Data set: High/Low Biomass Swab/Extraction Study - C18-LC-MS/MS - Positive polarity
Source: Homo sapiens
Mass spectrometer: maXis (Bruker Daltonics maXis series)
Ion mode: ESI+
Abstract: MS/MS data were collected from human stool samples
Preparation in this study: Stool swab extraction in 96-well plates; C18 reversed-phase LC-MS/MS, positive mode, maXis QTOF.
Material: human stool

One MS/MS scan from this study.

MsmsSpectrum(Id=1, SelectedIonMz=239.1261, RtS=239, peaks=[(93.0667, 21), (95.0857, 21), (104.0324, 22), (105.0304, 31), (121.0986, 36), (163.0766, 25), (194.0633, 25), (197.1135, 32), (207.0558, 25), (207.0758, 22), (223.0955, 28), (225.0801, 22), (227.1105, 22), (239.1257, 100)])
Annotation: Ion formula probably C13H19O4+. A better scan would help confirm this. Much of the strong signal is not assigned to this ion.
